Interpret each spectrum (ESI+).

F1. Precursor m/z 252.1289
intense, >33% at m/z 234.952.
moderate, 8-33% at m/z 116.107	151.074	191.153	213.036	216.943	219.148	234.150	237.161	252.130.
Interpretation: No confident match or formula. Observed at 2.5 min.

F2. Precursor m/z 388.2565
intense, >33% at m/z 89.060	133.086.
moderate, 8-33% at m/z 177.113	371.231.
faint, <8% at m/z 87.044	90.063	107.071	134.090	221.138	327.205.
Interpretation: Likely Octaethylene glycol, OCCOCCOCCOCCOCCOCCOCCOCCO (C16H34O9, [M+NH4]+). Estimated probability 0.89. Observed at 2.8 min.
Candidates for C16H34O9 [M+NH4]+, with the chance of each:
  Octaethylene glycol, OCCOCCOCCOCCOCCOCCOCCOCCO 0.89
  other 0.11
Peak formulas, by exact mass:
  371.231 = C16H35O9+
  177.113 = C8H17O4+ (*CCOCCOCCOCCO)
  133.086 = C6H13O3+ (*CCOCCOCCO)
  89.060 = C4H9O2+ (*CCOCCO)

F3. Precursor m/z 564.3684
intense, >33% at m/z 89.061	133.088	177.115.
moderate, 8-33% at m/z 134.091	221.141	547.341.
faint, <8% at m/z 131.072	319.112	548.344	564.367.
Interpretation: Neutral losses: NH3 to 547.341. By mass alone: 89.061 C4H9O2+. Observed at 3.3 min.

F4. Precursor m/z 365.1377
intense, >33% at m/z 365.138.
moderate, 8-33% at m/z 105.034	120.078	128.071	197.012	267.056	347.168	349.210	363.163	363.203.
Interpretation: Ion formula probably C20H22NaO5+. Another ion of the same compound would help confirm this. Observed at 2.7 min.

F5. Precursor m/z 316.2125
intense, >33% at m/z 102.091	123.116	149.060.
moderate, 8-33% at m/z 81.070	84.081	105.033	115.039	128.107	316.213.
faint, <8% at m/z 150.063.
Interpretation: Ion C16H30NO5+, likely [M+H]+ of C16H29NO5; structure open. Estimated probability 0.89. Observed at 2.4 min.
Candidates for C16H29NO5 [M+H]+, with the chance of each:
  COC(=O)CCC(=O)OCCN1C(C)(C)CC(O)CC1(C)C 0.21
  COC(=O)CCC(=O)OC1CC(C)(C)N(CCO)C(C)(C)C1 (in silico) 0.06
  other 0.73
Peak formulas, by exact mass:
  316.213 = C16H30NO5+ (precursor)
  149.060 = C9H9O2+
  128.107 = C7H14NO+
  123.116 = C9H15+
  115.039 = C5H7O3+
  105.033 = C7H5O+
  102.091 = C5H12NO+
  84.081 = C5H10N+
  81.070 = C6H9+

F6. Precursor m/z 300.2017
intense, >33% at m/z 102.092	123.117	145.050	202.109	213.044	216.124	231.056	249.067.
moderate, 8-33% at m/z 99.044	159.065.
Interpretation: By mass alone: 123.117 C9H15+. Observed at 3.0 min.

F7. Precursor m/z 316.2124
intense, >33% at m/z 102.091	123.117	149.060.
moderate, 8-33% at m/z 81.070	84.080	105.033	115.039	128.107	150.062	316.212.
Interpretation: Ion C16H30NO5+, likely [M+H]+ of C16H29NO5; structure open. Estimated probability 0.89. Observed at 2.3 min.
Candidates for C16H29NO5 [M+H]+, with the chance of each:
  COC(=O)CCC(=O)OCCN1C(C)(C)CC(O)CC1(C)C 0.21
  COC(=O)CCC(=O)OC1CC(C)(C)N(CCO)C(C)(C)C1 (in silico) 0.06
  other 0.73
Peak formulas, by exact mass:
  316.212 = C16H30NO5+ (precursor)
  149.060 = C9H9O2+
  128.107 = C7H14NO+
  123.117 = C9H15+
  115.039 = C5H7O3+
  105.033 = C7H5O+
  102.091 = C5H12NO+
  84.080 = C5H10N+
  81.070 = C6H9+

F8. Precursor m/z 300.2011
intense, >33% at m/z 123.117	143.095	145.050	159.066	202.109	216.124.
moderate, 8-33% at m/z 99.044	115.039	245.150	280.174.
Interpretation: Not annotated. Observed at 2.9 min.

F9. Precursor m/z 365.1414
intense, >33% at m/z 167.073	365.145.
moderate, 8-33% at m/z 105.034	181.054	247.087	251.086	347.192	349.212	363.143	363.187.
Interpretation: Unassigned. Observed at 3.2 min.

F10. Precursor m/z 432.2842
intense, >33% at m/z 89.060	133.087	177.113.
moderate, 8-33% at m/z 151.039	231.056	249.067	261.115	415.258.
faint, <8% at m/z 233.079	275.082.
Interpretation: Likely Nonaethylene glycol, OCCOCCOCCOCCOCCOCCOCCOCCOCCO (C18H38O10, [M+NH4]+). Estimated probability 0.86. Observed at 3.0 min.
Candidates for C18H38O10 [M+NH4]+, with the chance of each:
  Nonaethylene glycol, OCCOCCOCCOCCOCCOCCOCCOCCOCCO 0.86
  other 0.14
Peak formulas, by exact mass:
  415.258 = C18H39O10+
  177.113 = C8H17O4+ (*CCOCCOCCOCCO)
  151.039 = C8H7O3+
  133.087 = C6H13O3+ (*CCOCCOCCO)
  89.060 = C4H9O2+ (*CCOCCO)

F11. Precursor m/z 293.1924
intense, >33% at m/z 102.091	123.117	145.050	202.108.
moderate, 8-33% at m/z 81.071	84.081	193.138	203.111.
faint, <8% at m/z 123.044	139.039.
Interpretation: By mass alone: 84.081 C5H10N+, 81.071 C6H9+. Observed at 2.7 min.

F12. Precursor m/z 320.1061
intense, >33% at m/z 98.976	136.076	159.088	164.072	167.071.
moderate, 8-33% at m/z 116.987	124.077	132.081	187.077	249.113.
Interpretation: Reads as calcium adduct ion (CaC14H20N2O4+). Estimated probability 0.56. Observed at 3.1 min.

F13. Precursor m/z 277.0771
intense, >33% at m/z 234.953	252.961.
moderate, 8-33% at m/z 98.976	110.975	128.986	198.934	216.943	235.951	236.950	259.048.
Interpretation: Ion formula probably C12H13N4O2S+. This scan alone may not settle the call. Some main peaks are unassigned, so the spectrum may be mixed. Observed at 2.3 min.

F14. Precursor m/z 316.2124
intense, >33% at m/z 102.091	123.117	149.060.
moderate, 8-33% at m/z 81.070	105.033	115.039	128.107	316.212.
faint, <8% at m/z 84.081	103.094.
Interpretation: Ion C16H30NO5+, likely [M+H]+ of C16H29NO5; structure open. Class: Fatty Acyls. Estimated probability 0.89. Observed at 2.4 min.
Candidates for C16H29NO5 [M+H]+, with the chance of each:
  COC(=O)CCC(=O)OCCN1C(C)(C)CC(O)CC1(C)C 0.21
  COC(=O)CCC(=O)OC1CC(C)(C)N(CCO)C(C)(C)C1 (in silico) 0.06
  other 0.73
Peak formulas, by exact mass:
  316.212 = C16H30NO5+ (precursor)
  149.060 = C9H9O2+
  128.107 = C7H14NO+
  123.117 = C9H15+
  115.039 = C5H7O3+
  105.033 = C7H5O+
  102.091 = C5H12NO+
  84.081 = C5H10N+
  81.070 = C6H9+

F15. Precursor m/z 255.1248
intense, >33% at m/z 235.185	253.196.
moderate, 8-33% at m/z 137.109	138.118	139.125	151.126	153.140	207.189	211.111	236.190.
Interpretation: Ion formula probably C13H19O5+. This scan alone may not settle the call. Some main peaks are unassigned, so the spectrum may be mixed. Observed at 3.5 min.

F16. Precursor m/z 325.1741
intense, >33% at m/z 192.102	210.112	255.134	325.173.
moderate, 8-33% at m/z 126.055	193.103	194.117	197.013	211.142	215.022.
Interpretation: Reads as calcium adduct ion (CaC16H31NOS+). Estimated probability 0.55. Observed at 2.2 min.

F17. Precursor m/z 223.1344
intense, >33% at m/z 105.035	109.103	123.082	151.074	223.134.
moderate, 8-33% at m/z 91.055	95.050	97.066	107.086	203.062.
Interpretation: Ion formula probably C13H19O3+. This scan alone may not settle the call. Some main peaks are unassigned, so the spectrum may be mixed. Observed at 3.4 min.

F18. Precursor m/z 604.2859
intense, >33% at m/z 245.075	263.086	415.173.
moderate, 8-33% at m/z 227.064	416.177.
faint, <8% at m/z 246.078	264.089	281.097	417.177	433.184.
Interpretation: Ion formula probably C30H42N3O10+. Another ion of the same compound would help confirm this. Estimated probability 0.51. Observed at 3.5 min.
Peak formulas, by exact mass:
  245.075 = C9H13N2O6+
  227.064 = C9H11N2O5+

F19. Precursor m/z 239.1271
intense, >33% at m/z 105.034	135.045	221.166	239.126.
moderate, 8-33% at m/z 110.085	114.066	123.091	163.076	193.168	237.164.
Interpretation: Ion formula probably C13H19O4+. This scan alone may not settle the call. Observed at 2.9 min.

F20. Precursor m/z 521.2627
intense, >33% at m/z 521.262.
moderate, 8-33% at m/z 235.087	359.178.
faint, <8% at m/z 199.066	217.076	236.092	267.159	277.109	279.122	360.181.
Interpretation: Ion formula probably C22H42NaO12+. Another ion of the same compound would help confirm this. Observed at 3.1 min.

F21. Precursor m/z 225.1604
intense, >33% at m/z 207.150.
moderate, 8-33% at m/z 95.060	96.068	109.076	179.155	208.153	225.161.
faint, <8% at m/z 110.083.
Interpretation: [M+H]+ of C12H20N2O2; best candidate, uncertain: 8-(1-methylimidazol-2-yl)octanoic acid, Cn1ccnc1CCCCCCCC(=O)O. Estimated probability 0.50. Observed at 2.8 min.
Candidates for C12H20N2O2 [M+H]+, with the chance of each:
  8-(1-methylimidazol-2-yl)octanoic acid, Cn1ccnc1CCCCCCCC(=O)O 0.50
  other 0.50
Peak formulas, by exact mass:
  225.161 = C12H21N2O2+ (precursor)
  207.150 = C12H19N2O+
  179.155 = C11H19N2+
  109.076 = C6H9N2+
  95.060 = C5H7N2+

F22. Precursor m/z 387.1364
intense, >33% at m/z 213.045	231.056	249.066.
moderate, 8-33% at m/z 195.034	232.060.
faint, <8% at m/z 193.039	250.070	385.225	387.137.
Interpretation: Likely metal adduct ion. Estimated probability 0.60. Observed at 3.0 min.

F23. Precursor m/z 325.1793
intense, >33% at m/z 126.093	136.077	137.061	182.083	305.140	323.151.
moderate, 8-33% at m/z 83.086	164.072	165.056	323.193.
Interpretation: Ion formula probably C16H25N2O5+. The call may need more than this one scan. Estimated probability 0.58. Observed at 3.2 min.
Peak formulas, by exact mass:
  182.083 = C9H12NO3+
  165.056 = C9H9O3+
  164.072 = C9H10NO2+
  137.061 = C8H9O2+
  136.077 = C8H10NO+
  126.093 = C7H12NO+
  83.086 = C6H11+

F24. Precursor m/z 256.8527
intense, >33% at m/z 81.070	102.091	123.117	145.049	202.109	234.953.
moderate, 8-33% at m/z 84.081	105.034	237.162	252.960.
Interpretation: No annotation. Observed at 2.8 min.

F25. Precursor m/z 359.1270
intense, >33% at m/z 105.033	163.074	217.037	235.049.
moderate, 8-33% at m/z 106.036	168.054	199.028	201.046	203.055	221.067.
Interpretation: Ranked ion formulas (unconfirmed): C15H23N2O6S+ (score 0.09, explains 93%). Observed at 2.0 min.

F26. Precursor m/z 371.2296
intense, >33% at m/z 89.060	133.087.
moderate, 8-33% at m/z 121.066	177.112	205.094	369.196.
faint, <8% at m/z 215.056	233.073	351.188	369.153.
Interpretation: [M+H]+ of C16H34O9; best candidate, uncertain: Octaethylene glycol, OCCOCCOCCOCCOCCOCCOCCOCCO. This scan alone may not settle the call. Estimated probability 0.64. Observed at 2.8 min.
Candidates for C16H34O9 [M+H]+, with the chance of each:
  Octaethylene glycol, OCCOCCOCCOCCOCCOCCOCCOCCO 0.64
  other 0.36
Peak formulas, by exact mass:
  177.112 = C8H17O4+
  133.087 = C6H13O3+
  121.066 = C8H9O+
  89.060 = C4H9O2+

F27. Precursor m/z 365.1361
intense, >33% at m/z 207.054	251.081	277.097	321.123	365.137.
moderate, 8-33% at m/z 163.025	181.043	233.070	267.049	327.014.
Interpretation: The ion is C20H22NaO5+. Another ion of the same compound would help confirm this. Some main peaks are unassigned, so the spectrum may be mixed. Observed at 2.1 min.

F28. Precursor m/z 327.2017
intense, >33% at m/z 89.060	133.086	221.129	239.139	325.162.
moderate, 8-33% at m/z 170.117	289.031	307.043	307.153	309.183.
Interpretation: [M+H]+ of C14H30O8; best candidate, uncertain: heptaethylene glycol, OCCOCCOCCOCCOCCOCCOCCO. Some main peaks are unassigned, so the spectrum may be mixed. Observed at 2.6 min.

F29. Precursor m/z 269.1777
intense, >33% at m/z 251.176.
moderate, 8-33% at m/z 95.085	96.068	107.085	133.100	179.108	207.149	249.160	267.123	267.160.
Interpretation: No annotation. Observed at 2.7 min.

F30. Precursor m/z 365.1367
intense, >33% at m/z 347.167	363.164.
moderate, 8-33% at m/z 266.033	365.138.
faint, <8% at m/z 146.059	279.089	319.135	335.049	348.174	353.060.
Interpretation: Ion formula probably C20H22NaO5+. Another ion of the same compound would help confirm this. Some main peaks are unassigned, so the spectrum may be mixed. Observed at 2.5 min.

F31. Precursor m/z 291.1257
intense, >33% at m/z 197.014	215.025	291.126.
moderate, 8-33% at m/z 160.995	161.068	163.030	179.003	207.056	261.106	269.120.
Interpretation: No confident match or formula. Observed at 3.2 min.

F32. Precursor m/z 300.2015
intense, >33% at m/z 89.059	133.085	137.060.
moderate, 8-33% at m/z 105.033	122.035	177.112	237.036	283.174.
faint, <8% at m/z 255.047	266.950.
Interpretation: Likely Hexaethylene glycol, OCCOCCOCCOCCOCCOCCO (C12H26O7, [M+NH4]+). Class: Organooxygen compounds. Estimated probability 0.89. Observed at 2.0 min.
Candidates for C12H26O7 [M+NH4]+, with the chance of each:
  Hexaethylene glycol, OCCOCCOCCOCCOCCOCCO 0.89
  other 0.11
Peak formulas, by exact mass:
  283.174 = C12H27O7+
  137.060 = C8H9O2+
  133.085 = C6H13O3+ (*CCOCCOCCO)
  105.033 = C7H5O+
  89.059 = C4H9O2+ (*CCOCCO)

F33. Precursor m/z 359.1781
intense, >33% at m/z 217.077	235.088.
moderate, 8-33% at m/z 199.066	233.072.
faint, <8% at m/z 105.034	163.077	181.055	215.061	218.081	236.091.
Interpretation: Ranked ion formulas (unconfirmed): C20H24FN2O3+ (score 0.15, explains 90%). Observed at 3.1 min.

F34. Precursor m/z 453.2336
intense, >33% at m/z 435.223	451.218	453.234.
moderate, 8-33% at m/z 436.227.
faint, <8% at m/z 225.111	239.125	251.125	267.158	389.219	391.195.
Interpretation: Neutral losses: H2O to 435.223. Ranked ion formulas (unconfirmed): C25H30FN4O3+ (score 0.10, explains 100%). Observed at 2.9 min.

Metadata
Species: Homo sapiens
Instrument: impact
Preparation in this study: C18 reversed-phase UHPLC on a Bruker Maxis Impact, positive polarity LC-MS/MS. Solvent blanks, standard mixes and swab blanks run alongside samples.
Method: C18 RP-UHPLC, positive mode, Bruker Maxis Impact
Material: Stool
Title: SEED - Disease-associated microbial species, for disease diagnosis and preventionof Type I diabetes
